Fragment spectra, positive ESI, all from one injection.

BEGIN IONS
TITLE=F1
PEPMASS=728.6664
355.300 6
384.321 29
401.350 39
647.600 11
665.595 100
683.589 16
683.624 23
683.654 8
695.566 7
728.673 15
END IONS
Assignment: Candidate ion formulas, none certain: C46H86N3O3+ (score 0.41, explains 80%). Retention time: 606 s.

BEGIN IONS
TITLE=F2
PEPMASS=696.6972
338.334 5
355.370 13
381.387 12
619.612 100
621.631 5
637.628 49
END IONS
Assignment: Reads as inorganic or metal-containing ion. Confidence 0.80. Retention time: 607 s.

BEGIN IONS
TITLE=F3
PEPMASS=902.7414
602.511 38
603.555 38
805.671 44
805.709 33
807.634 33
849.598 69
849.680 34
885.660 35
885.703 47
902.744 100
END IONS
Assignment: Unassigned. Retention time: 608 s.

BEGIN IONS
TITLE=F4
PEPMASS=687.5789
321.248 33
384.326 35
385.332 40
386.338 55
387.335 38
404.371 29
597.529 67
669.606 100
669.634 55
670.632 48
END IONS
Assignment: No confident match or formula. Retention time: 609 s.

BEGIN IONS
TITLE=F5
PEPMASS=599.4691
397.359 4
411.364 100 C29H47O+
564.463 10
599.468 10 C38H63O5+ precursor
END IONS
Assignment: Ion C38H63O5+, likely [M+H]+ of C38H62O5; structure open. This scan alone may not settle the call. Confidence 0.71. Retention time: 609 s.
Possible structures for C38H62O5 [M+H]+ (probability): 31% CC1CCC2(C(=O)OC(C)(C)C(=O)OC(C)(C)C)CCC3(C)C(=CCC4C5(C)CCC(O)C(C)(C)C5CCC43C)C2C1C; 69% other

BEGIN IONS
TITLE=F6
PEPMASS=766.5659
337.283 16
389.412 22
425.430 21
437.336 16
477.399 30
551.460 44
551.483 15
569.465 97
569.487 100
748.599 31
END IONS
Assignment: Unknown. Retention time: 609 s.

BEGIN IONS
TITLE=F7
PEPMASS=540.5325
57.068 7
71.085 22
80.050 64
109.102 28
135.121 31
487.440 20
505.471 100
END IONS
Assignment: Small ions: 109.102 C8H13+, 80.050 C5H6N+, 71.085 C5H11+. Retention time: 610 s.

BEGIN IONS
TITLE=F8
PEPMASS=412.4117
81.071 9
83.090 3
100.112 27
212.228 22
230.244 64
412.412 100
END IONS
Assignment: Best ion formula, uncertain: C26H54NO2+. This scan alone may not settle the call. Retention time: 610 s.

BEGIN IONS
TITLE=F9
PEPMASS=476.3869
80.051 100 C5H6N+
121.066 21 C8H9O+
165.164 5 C12H21+
179.181 4
397.345 25
END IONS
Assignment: Best ion formula, uncertain: C31H51NNaO+. This ion alone may not settle the call. Confidence 0.66. Retention time: 611 s.

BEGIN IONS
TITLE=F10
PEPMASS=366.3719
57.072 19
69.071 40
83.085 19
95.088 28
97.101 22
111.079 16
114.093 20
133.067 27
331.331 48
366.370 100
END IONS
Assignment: Best ion formula, uncertain: C24H48NO+. Retention time: 612 s.

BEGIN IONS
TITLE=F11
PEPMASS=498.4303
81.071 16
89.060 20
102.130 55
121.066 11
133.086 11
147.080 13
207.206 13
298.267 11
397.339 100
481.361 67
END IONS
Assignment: Small ions: 121.066 C8H9O+, 89.060 C4H9O2+, 81.071 C6H9+. Retention time: 612 s.

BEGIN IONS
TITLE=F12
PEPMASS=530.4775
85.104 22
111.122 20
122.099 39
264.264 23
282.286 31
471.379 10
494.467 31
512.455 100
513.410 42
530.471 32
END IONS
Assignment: Best ion formula, uncertain: C31H64NO5+. This scan alone may not settle the call. Some main peaks are unassigned, so the spectrum may be mixed. Retention time: 612 s.

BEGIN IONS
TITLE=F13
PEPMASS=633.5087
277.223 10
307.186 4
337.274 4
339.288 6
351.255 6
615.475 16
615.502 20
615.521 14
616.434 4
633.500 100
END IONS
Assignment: Precursor loses H2O to 615.502. Retention time: 612 s.

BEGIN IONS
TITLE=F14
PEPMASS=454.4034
81.070 19 C6H9+
83.087 100 C6H11+
89.061 46
91.055 40 C7H7+
95.090 30
121.066 77 C8H9O+
133.087 27
147.079 34 C10H11O+
413.277 38
437.341 69
END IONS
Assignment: Best ion formula, uncertain: C31H52NO+. This scan alone may not settle the call. Confidence 0.71. Retention time: 613 s.
Possible structures (probability): 11% CON=C1CCC2(C)C3=C(CCC2C1(C)C)C1(C)CCC(C(C)CCC=C(C)C)C1(C)CC3 as [M+H]+; 4% CON=C1CCC2(C)C3=C(CCC2C1(C)C)C1(C)CCC(C(C)CCCC(C)(C)O)C1(C)CC3 as [M+H-H2O]+; 85% other

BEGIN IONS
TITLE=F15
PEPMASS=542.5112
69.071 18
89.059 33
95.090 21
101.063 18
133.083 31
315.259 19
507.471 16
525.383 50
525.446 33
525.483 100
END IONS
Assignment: Precursor loses NH3 to 525.483. Small ions: 89.059 C4H9O2+, 69.071 C5H9+. Retention time: 614 s.

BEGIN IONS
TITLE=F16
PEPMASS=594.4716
189.163 6 C14H21+
356.075 5
397.382 100 C29H49+
559.491 7
576.493 7
576.541 5
594.465 11
END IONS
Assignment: Tentatively Daucosterol, CCC(CCC(C)C1CCC2C3CC=C4CC(OC5OC(CO)C(O)C(O)C5O)CCC4(C)C3CCC12C)C(C)C or a related isomer (C35H60O6, [M+NH4]+). Likely class: Steroids and steroid derivatives. Confidence 0.56. Retention time: 615 s.
Possible structures for C35H60O6 [M+NH4]+ (probability): 9% Daucosterol, CCC(CCC(C)C1CCC2C3CC=C4CC(OC5OC(CO)C(O)C(O)C5O)CCC4(C)C3CCC12C)C(C)C; 3% CCC(CCC(C)C1CCC2C3CC=C4C(OC5OC(CO)C(O)C(O)C5O)CCCC4(C)C3CCC12C)C(C)C; 88% other

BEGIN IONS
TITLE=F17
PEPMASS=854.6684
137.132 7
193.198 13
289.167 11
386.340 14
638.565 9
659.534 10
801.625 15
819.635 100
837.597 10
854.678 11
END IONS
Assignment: Precursor loses H2O + NH3 to 819.635. Retention time: 616 s.

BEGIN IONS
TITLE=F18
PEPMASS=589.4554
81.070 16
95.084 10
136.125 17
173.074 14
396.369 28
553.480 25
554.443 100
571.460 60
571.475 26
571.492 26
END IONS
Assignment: Precursor loses HCl to 553.480. Small ions: 81.070 C6H9+. Retention time: 617 s.

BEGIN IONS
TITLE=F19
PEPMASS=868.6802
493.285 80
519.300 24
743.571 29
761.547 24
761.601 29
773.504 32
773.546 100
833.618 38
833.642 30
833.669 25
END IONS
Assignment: Precursor loses H2O + NH3 to 833.642. Retention time: 617 s.

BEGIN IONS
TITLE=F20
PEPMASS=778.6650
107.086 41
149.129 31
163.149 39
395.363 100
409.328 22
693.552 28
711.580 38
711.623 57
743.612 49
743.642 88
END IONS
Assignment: Small ions: 163.149 C12H19+, 107.086 C8H11+. Retention time: 618 s.

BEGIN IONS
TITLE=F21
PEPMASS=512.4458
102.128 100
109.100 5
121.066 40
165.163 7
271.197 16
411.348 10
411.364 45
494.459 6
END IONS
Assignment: Candidate ion formulas, none certain: C34H58NO2+ (score 0.87, explains 71%). The first would be C34H57NO2 as [M+H]+. If C34H58NO2+: assigned ions: 411.364 C29H47O+, 165.163 C12H21+, 121.066 C8H9O+, 109.100 C8H13+, 102.128 C6H16N+. Retention time: 621 s.

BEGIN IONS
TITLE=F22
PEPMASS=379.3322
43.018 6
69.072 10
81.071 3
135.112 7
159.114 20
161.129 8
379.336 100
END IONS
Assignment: Small ions: 81.071 C6H9+, 43.018 C2H3O+. Retention time: 623 s.

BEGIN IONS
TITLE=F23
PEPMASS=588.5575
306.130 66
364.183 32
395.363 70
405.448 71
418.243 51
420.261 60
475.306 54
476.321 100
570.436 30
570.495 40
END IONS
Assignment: No annotation. Retention time: 626 s.

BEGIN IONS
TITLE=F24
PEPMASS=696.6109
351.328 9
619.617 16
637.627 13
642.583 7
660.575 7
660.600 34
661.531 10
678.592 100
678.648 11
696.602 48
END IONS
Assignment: Best ion formula, uncertain: C42H82NO6+. This scan alone may not settle the call. Retention time: 626 s.

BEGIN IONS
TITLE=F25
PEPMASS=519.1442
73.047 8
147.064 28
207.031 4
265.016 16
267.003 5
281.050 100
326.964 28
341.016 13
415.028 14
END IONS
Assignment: Reads as siloxane background ion. Confidence 0.95. Retention time: 628 s.

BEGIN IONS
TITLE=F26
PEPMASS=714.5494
245.229 5 C18H29+
259.239 7
262.250 19
276.268 33 C19H34N+
516.478 52 C34H62NO2+
518.504 6
534.484 36 C34H64NO3+
667.616 6
685.630 5
696.534 100
END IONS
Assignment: Ion formula C40H76NO9+; adduct and structure open. Confidence 0.99. Retention time: 629 s.

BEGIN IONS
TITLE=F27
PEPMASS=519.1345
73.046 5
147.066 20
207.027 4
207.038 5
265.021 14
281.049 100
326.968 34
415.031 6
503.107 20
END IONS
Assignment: Reads as siloxane background ion. Confidence 0.95. Retention time: 630 s.

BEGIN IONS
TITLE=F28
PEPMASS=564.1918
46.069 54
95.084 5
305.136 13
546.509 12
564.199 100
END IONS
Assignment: Reads as siloxane background ion. This scan alone may not settle the call. Confidence 0.91. Retention time: 630 s.

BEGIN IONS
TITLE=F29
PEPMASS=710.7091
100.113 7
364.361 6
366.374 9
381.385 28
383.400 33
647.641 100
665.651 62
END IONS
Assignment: Precursor loses C2H7N to 665.651. Small ions: 100.113 C6H14N+. Retention time: 630 s.

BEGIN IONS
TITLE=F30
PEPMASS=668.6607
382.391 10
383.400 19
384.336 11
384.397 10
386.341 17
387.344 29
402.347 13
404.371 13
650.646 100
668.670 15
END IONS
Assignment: Precursor loses H2O to 650.646. Candidate ion formulas, none certain: C42H86NO4+ (score 0.59, explains 46%). The first would be C42H85NO4 as [M+H]+. If C42H86NO4+: fragments: 650.646 C42H84NO3+, 404.371 C23H50NO4+. Retention time: 632 s.

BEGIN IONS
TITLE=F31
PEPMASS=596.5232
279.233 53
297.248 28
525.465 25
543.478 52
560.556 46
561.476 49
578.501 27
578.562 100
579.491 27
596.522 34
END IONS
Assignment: Best ion formula, uncertain: C36H70NO5+. Retention time: 633 s.

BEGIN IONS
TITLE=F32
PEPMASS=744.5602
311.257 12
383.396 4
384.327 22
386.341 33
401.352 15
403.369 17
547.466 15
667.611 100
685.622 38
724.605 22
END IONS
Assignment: Best ion formula, uncertain: C41H78NO10+. This ion alone may not settle the call. Some main peaks are unassigned, so the spectrum may be mixed. Retention time: 633 s.

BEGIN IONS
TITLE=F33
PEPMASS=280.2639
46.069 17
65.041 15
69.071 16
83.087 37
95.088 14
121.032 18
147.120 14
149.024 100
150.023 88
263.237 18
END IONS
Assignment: Best ion formula, uncertain: C18H34NO+. May be an in-source fragment. Some main peaks are unassigned, so the spectrum may be mixed. Retention time: 635 s.

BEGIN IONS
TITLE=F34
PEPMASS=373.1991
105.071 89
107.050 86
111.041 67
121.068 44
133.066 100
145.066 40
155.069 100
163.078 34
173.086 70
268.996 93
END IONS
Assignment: Ion formula C22H29O5+; adduct and structure open. Retention time: 637 s.

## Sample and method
Source given for the study: unidentified soil organisms
Instrument: TripleTOF 5600
Method: positive mode, TripleTOF 5600
Material: soil
Title: Nitrogen deposition soil samples
